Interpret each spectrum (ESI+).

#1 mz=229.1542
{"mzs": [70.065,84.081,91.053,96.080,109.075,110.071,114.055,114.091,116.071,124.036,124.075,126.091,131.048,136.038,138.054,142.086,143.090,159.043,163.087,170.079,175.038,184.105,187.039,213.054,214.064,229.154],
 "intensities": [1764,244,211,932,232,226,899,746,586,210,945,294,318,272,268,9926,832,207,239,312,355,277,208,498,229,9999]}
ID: Tentatively Tmap, CC(C(=O)N1CCCC1C(=O)[O-])[N+](C)(C)C (C11H21N2O3, [M]+). Estimated probability 0.65. Retention time: 23 s.
Candidates, with the chance of each: 0.65 Tmap, CC(C(=O)N1CCCC1C(=O)[O-])[N+](C)(C)C as [M]+; 0.03 C[N+](C)(C)CCC(=O)N1CCCC1C(=O)O as [M]+ (in silico); 0.32 not listed

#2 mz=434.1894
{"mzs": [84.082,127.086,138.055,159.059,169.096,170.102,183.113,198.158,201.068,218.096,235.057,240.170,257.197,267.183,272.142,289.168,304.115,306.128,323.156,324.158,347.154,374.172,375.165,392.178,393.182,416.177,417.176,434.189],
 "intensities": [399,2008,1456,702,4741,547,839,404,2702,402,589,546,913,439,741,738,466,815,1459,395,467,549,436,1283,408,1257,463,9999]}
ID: Mass differences fit H2O to 416.177, C2H2O to 392.178. Ion C17H32N5O4S2+, likely [M+H]+ of C17H31N5O4S2; structure open. This scan alone may not settle the call. Estimated probability 0.80. Retention time: 25 s.

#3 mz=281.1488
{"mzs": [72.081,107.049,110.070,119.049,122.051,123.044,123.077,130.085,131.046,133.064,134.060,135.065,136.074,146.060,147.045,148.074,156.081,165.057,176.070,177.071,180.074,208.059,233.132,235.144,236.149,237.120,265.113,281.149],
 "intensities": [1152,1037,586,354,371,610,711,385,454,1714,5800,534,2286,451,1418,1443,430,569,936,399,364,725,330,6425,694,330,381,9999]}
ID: Mass differences fit CH2O2 to 235.144. Ion C14H21N2O4+, likely [M+H]+ of C14H20N2O4; structure open. Class: Carboxylic acids and derivatives. Estimated probability 0.79. Retention time: 36 s.
Candidates for C14H20N2O4 [M+H]+, with the chance of each: 0.11 CCCNCC(=O)NC(Cc1ccc(O)cc1)C(=O)O; 0.08 CC(C)NCC(=O)NC(Cc1ccc(O)cc1)C(=O)O; 0.07 2-(5-aminopentanoylamino)-3-(4-hydroxyphenyl)propanoic acid, NCCCCC(=O)NC(Cc1ccc(O)cc1)C(=O)O; 0.74 not listed

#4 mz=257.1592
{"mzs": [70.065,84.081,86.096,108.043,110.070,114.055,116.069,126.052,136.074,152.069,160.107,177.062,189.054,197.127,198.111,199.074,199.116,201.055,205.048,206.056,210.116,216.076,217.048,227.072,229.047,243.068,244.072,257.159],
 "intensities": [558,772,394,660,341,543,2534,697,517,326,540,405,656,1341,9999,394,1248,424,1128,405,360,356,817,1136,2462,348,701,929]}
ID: Assigned ions: 198.111 C10H16NO3+, 197.127 C10H17N2O2+, 116.069 C5H10NO2+, 84.081 C5H10N+. Ion C11H21N4O3+, likely [M+H]+ of C11H20N4O3; structure open. Estimated probability 0.72. Retention time: 39 s.
Candidates for C11H20N4O3 [M+H]+, with the chance of each: 0.17 NC(N)=NCCCCC(=O)N1CCCC1C(=O)O (in silico); 0.83 not listed

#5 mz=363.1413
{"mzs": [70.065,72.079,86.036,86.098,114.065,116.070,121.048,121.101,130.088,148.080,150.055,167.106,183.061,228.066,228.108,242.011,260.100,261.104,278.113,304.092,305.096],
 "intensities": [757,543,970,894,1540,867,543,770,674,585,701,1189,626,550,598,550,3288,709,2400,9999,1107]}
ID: Small ions: 121.101 C9H13+, 116.070 C5H10NO2+, 70.065 C4H8N+. No formula scored well. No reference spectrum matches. Retention time: 45 s.

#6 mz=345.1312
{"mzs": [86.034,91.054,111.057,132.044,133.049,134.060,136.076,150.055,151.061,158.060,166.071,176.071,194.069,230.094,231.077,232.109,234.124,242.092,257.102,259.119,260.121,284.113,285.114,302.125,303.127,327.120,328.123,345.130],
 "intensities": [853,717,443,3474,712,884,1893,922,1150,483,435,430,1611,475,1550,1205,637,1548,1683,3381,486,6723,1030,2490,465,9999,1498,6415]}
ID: Mass differences fit H2O to 327.120, HNCO to 302.125. Small ions: 91.054 C7H7+. No formula scored well. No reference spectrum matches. Retention time: 58 s.

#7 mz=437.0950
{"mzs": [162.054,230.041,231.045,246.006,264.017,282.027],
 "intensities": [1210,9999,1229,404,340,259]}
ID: Best ion formula, uncertain: C20H18N2NaO8+. Estimated probability 0.87. Retention time: 94 s.

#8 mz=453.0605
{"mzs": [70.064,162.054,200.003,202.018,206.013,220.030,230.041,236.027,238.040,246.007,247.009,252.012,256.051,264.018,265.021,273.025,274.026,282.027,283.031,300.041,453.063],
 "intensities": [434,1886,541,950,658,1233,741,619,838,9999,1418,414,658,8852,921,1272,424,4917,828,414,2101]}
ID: Candidate ion formulas, none certain: C18H17N2O10S+ 0.27. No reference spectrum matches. Retention time: 97 s.

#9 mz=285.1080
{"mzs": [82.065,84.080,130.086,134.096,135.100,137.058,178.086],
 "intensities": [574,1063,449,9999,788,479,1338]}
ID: Small ions: 84.080 C5H10N+, 82.065 C5H8N+. Candidate ion formulas, none certain: C12H17N2O6+ 0.76. Top candidate: [M+H]+ of C12H16N2O6. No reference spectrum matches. Retention time: 111 s.

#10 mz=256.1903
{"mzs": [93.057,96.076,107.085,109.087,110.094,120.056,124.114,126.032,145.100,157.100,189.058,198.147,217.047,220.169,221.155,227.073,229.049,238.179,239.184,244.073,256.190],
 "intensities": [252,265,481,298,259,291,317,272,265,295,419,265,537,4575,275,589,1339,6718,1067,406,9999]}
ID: Mass differences fit H2O to 238.179, 2 H2O to 220.169. Ion C14H26NO3+, likely [M+H]+ of C14H25NO3; structure open. This scan alone may not settle the call. Estimated probability 0.87. Retention time: 142 s.

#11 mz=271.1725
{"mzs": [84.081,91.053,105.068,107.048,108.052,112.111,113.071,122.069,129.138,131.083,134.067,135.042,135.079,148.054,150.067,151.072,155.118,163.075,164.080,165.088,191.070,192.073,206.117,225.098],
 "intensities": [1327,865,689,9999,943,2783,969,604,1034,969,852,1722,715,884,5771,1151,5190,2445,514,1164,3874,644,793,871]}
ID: Small ions: 129.138 C7H17N2+, 112.111 C7H14N+, 84.081 C5H10N+. No formula scored well. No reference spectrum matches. Retention time: 175 s.

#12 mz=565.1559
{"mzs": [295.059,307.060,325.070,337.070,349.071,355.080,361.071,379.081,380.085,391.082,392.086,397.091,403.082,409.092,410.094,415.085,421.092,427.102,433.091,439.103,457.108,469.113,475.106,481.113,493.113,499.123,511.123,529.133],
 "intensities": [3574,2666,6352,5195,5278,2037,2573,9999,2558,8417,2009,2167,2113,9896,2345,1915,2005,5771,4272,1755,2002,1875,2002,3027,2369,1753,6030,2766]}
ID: Mass differences fit 2 H2O to 529.133, 3 H2O to 511.123. Composition C26H29O14+; not identified further. Class: Flavonoids. Estimated probability 1.00. Retention time: 179 s.

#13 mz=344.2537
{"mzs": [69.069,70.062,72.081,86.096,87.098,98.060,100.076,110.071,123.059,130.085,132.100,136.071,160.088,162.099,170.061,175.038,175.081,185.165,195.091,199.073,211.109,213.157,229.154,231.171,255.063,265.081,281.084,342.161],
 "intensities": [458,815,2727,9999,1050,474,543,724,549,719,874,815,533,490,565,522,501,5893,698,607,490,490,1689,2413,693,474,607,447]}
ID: Ion C17H34N3O4+, likely [M+H]+ of C17H33N3O4; structure open. Estimated probability 0.73. Retention time: 189 s.
Candidates for C17H33N3O4 [M+H]+, with the chance of each: 0.13 Leu-Val-Ile, CCC(C)C(NC(=O)C(NC(=O)C(N)CC(C)C)C(C)C)C(=O)O; 0.06 Ile-Val-Ile, CCC(C)C(N)C(=O)NC(C(=O)NC(C(=O)O)C(C)CC)C(C)C; 0.06 Val-Ile-Ile, CCC(C)C(NC(=O)C(NC(=O)C(N)C(C)C)C(C)CC)C(=O)O; 0.75 not listed

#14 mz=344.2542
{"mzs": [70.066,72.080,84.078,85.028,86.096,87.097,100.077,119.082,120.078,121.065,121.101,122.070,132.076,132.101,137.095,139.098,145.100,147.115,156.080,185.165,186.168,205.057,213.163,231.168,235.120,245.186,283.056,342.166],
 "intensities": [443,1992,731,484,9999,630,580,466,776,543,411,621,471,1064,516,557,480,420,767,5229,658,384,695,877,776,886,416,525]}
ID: Fragments: 185.165 C10H21N2O+, 86.096 C5H12N+. [M+H]+ of C17H33N3O4; a weak lead is Val-Leu-Ile, CCC(C)C(NC(=O)C(CC(C)C)NC(=O)C(N)C(C)C)C(=O)O or something close to it. Class: Polypeptides. Estimated probability 0.51. Retention time: 191 s.
Candidates for C17H33N3O4 [M+H]+, with the chance of each: 0.06 Val-Ile-Ile, CCC(C)C(NC(=O)C(NC(=O)C(N)C(C)C)C(C)CC)C(=O)O; 0.04 Val-Ile-Leu, CCC(C)C(NC(=O)C(N)C(C)C)C(=O)NC(CC(C)C)C(=O)O; 0.03 Val-Leu-Ile, CCC(C)C(NC(=O)C(CC(C)C)NC(=O)C(N)C(C)C)C(=O)O; 0.87 not listed

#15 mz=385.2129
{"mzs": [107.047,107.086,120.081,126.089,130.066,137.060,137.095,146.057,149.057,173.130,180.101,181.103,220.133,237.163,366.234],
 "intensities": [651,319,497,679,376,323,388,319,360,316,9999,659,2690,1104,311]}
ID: Best ion formula, uncertain: C22H29N2O4+. This scan alone may not settle the call. Estimated probability 0.90. Retention time: 214 s.

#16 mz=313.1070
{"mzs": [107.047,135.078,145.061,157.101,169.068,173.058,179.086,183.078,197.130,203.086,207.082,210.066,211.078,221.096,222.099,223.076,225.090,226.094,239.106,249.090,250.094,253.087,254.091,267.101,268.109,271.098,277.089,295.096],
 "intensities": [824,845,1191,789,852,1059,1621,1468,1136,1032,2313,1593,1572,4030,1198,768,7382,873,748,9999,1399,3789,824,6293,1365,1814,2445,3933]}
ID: Mass differences fit H2O to 295.096, CH2O2 to 267.101, CH2O2 + H2O to 249.090. Ion C18H17O5+, likely [M+H]+ of C18H16O5; structure open. Estimated probability 0.89. Retention time: 220 s.

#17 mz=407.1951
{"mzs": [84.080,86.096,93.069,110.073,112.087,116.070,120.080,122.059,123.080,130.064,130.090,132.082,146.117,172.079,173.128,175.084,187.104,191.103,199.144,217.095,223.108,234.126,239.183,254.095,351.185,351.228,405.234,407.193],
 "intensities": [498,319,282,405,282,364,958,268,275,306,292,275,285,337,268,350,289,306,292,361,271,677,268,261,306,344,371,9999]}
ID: Ion C22H28N2NaO4+, likely [M+Na]+ of C22H28N2O4; structure open. Another ion of the same compound would help confirm this. Estimated probability 0.89. Retention time: 221 s.

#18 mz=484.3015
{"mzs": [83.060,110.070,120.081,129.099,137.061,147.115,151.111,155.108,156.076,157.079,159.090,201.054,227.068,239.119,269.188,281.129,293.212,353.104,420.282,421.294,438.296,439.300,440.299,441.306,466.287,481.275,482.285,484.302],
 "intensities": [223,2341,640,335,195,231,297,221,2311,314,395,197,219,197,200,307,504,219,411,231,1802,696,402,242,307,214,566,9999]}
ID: Main product ions: 466.287 C24H40N3O6+, 438.296 C23H40N3O5+, 159.090 C10H11N2+, 156.076 C6H10N3O2+, 120.081 C8H10N+, 110.070 C5H8N3+. Best ion formula, uncertain: C24H42N3O7+. Estimated probability 0.66. Retention time: 225 s.

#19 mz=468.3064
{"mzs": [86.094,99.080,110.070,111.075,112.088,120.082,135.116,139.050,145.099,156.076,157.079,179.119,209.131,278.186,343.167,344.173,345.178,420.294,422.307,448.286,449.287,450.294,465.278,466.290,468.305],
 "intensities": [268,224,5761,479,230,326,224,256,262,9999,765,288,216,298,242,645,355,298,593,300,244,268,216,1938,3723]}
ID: Best ion formula, uncertain: C24H42N3O6+. This scan alone may not settle the call. Estimated probability 0.88. Retention time: 232 s.

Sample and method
Organism or sample type: Mus musculus
Mass spectrometer: maXis
Treatment: Salmonella infection
Sex: female
Material: feces
Method: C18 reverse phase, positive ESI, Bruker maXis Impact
Time: day 15
Health: healthy
Extract: 50% methanol
Data set: SEED - Mouse Fecal Samples
